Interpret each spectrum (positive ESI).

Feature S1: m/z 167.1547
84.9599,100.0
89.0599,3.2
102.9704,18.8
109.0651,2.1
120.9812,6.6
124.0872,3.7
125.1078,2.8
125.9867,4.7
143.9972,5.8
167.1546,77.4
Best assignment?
Ion formula probably C10H19N2+. The call may need more than this one scan. Much of the strong signal is not assigned to this ion. Eluted at 5.6 min.

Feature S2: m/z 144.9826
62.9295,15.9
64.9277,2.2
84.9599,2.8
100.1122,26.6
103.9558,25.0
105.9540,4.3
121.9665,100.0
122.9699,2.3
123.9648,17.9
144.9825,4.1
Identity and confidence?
Reads as inorganic or metal-containing ion. Estimated probability 0.80. Eluted at 5.6 min.

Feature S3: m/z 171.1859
71.0494,2.1
72.0448,7.2
72.0812,9.3 [C4H10N+]
83.0857,2.9
86.0966,6.9 [C5H12N+]
88.9527,4.0
89.0711,9.9
90.9035,2.1
97.0648,2.1
100.1122,100.0 [C6H14N+]
101.1156,5.3
113.1076,4.3 [C6H13N2+]
128.1437,8.2 [C8H18N+]
130.0616,4.8
131.9302,3.0
142.1468,20.6
148.9774,2.9
149.9407,5.9
171.1858,12.7 [C10H23N2+ (precursor)]
What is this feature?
C10H23N2+; most likely C10H22N2 as [M+H]+. No structure assigned. Estimated probability 0.87. Eluted at 5.6 min.
Candidates for C10H22N2 [M+H]+, with the chance of each: N,N,N',N'-tetraethylethene-1,2-diamine, CCN(C=CN(CC)CC)CC (17%); none of these (83%)

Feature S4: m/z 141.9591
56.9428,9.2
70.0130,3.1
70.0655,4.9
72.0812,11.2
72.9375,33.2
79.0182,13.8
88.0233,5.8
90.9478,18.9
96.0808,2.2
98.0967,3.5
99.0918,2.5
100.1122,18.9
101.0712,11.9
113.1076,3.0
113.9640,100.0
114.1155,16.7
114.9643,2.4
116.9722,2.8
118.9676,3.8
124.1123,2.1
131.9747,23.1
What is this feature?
Reads as inorganic or metal-containing ion. Estimated probability 0.80. Eluted at 5.7 min.

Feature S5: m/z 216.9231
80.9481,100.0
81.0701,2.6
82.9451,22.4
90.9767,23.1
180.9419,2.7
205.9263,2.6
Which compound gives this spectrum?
Probably not a sample metabolite as such: salt cluster ion, C2O2ClF3Na3+. Estimated probability 0.97. Eluted at 5.7 min.

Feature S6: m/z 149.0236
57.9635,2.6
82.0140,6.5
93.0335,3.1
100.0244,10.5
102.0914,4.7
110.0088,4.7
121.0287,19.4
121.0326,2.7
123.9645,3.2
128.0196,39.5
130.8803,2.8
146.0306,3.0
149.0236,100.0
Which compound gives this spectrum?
Ion formula C8H5O3+; adduct and structure open. Possibly formed in the source. Eluted at 5.7 min.

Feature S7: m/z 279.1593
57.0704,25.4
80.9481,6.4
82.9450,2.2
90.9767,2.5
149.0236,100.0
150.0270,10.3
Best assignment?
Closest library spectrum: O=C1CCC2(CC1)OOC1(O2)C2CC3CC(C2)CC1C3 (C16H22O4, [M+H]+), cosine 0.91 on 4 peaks; too weak to name it. Ranked ion formulas (unconfirmed): C16H23O4+, score 0.70. Top candidate: [M+H]+ of C16H22O4. If C16H23O4+: fragments: 149.0236 C8H5O3+, 57.0704 C4H9+. Eluted at 5.7 min.

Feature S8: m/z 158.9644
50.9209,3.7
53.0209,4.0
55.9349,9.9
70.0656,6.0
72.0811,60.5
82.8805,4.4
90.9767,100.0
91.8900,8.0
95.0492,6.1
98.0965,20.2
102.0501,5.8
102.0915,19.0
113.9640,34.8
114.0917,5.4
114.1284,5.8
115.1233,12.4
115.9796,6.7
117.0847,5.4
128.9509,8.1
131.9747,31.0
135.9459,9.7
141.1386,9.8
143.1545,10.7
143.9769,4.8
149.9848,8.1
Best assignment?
Reads as inorganic or metal-containing ion. A better scan would help confirm this. Estimated probability 0.78. Eluted at 5.8 min.

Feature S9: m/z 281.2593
57.0493,5.6
58.9718,6.6
60.0449,5.7 [C2H6NO+]
69.0703,13.6 [C5H9+]
71.0859,8.8 [C5H11+]
73.0400,13.4 [C2H5N2O+]
80.9481,5.7
82.9452,17.4
83.0857,10.4 [C6H11+]
90.9768,6.6
91.8898,8.8
95.0856,9.8 [C7H11+]
97.1013,8.6 [C7H13+]
115.9071,6.2
155.1175,8.4 [C8H15N2O+]
182.1909,35.0 [C12H24N+]
225.1023,11.0
238.2531,80.4 [C16H32N+]
239.2563,17.2
240.2693,7.6
281.2590,100.0 [C17H33N2O+ (precursor)]
Which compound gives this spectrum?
C17H33N2O+; most likely C17H32N2O as [M+H]+. No structure assigned. Estimated probability 0.78. Eluted at 5.8 min.

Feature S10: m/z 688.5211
71.9060,4.7
87.0440,9.3 [C4H7O2+]
89.0598,100.0 [C4H9O2+]
133.0863,70.3 [C6H13O3+]
146.9252,5.3
148.0830,6.1
156.0280,6.5
163.1736,5.9
177.1122,13.2 [C8H17O4+]
188.1073,6.1 [C12H14NO+]
657.3353,6.2
Which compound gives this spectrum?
C34H74NO12+; most likely C34H70O12 as [M+NH4]+. No structure assigned. Likely class: Organooxygen compounds. Estimated probability 0.85. Eluted at 5.8 min.
Candidates for C34H70O12 [M+NH4]+, with the chance of each: CCCCCCCCCCCCOCCOCCOCCOCCOCCOCCOCCOCCOCCOCCOCCO (36%); CCCCCCCCCCC(C)OCCOCCOCCOCCOCCOCCOCCOCCOCCOCCOCCO (in silico) (4%); none of these (60%)

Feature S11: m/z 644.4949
52.9281,2.0
60.9809,2.6
85.0507,2.2
87.0442,6.2 [C4H7O2+]
89.0598,100.0 [C4H9O2+]
90.0633,2.9
90.9767,5.1
91.8899,2.7
118.9976,2.6
133.0863,64.0 [C6H13O3+]
134.0897,5.5
136.1030,2.3
175.0970,2.6
177.1126,14.7 [C8H17O4+]
214.1585,3.0
233.1890,2.5
302.1186,2.8
431.0623,2.6
459.2793,3.4
What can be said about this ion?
C32H70NO11+; most likely C32H66O11 as [M+NH4]+. No structure assigned. Likely class: Organooxygen compounds. Estimated probability 0.87. Eluted at 5.8 min.
Candidates for C32H66O11 [M+NH4]+, with the chance of each: CCCCCCCCCCCCOCCOCCOCCOCCOCCOCCOCCOCCOCCOCCO (37%); CC(C)CC(C)CC(CC(C)C)OCCOCCOCCOCCOCCOCCOCCOCCOCCOCCO (6%); CCCCCCCCCCC(C)OCCOCCOCCOCCOCCOCCOCCOCCOCCOCCO (in silico) (4%); none of these (53%)

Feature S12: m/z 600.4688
87.0441,5.2 [C4H7O2+]
89.0598,100.0 [C4H9O2+]
90.0631,4.3
131.0705,2.6
133.0863,53.5 [C6H13O3+]
134.0895,3.6
177.1124,13.5 [C8H17O4+]
415.2539,9.0 [C18H39O10+]
Best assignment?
[M+NH4]+ of C30H62O10; probably Polidocanol, CCCCCCCCCCCCOCCOCCOCCOCCOCCOCCOCCOCCOCCO or a near isomer. Likely class: Organooxygen compounds. Estimated probability 0.85. Eluted at 5.8 min.
Candidates for C30H62O10 [M+NH4]+, with the chance of each: Polidocanol, CCCCCCCCCCCCOCCOCCOCCOCCOCCOCCOCCOCCOCCO (85%); none of these (15%)

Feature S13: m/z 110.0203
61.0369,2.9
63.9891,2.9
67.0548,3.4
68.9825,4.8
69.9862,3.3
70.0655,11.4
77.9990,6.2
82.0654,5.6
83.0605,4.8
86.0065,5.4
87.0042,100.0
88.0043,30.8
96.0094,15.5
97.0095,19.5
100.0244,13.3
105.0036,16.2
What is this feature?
Probably not a sample metabolite as such: magnesium adduct ion, MgC2H4N3O+. Estimated probability 0.91. Eluted at 5.8 min.

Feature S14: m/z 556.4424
87.0441,3.8
89.0598,100.0 [C4H9O2+]
90.0631,4.2
131.0707,2.3
133.0863,60.7 [C6H13O3+]
134.0896,3.7
177.1124,16.1 [C8H17O4+]
178.1159,2.4
371.2274,16.0 [C16H35O9+]
372.2309,3.8
Annotation?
[M+NH4]+ of C28H58O9; probably Octaethylene glycol monododecyl ether, CCCCCCCCCCCCOCCOCCOCCOCCOCCOCCOCCOCCO or a near isomer. Likely class: Organooxygen compounds. Estimated probability 0.73. Eluted at 5.9 min.
Candidates for C28H58O9 [M+NH4]+, with the chance of each: Octaethylene glycol monododecyl ether, CCCCCCCCCCCCOCCOCCOCCOCCOCCOCCOCCOCCO (73%); none of these (27%)

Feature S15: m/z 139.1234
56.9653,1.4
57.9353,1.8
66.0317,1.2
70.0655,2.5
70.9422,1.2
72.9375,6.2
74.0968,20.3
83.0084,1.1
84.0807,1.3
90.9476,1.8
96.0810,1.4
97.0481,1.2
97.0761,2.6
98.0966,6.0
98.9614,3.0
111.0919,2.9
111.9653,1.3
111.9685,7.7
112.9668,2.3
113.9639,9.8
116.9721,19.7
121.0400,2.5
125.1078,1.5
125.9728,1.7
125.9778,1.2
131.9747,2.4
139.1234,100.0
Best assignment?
Ion formula probably C8H15N2+. The call may need more than this one scan. Eluted at 5.9 min.

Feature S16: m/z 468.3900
87.0442,2.7
89.0598,100.0
90.0631,4.4
133.0863,62.5
134.0896,3.9
177.1124,10.7
195.1235,4.2 [C8H19O5+]
239.1489,3.5
283.1754,53.4 [C12H27O7+]
284.1784,6.1
What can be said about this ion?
C24H54NO7+; most likely C24H50O7 as [M+NH4]+. No structure assigned. Likely class: Organooxygen compounds. Estimated probability 0.89. Eluted at 5.9 min.
Candidates for C24H50O7 [M+NH4]+, with the chance of each: Hexaethylene glycol monododecyl ether, CCCCCCCCCCCCOCCOCCOCCOCCOCCOCCO (15%); CCCCCCCCCCC(C)OCCOCCOCCOCCOCCOCCO (in silico) (5%); CCCCCCCC(CCCC)OCCOCCOCCOCCOCCOCCO (4%); none of these (76%)

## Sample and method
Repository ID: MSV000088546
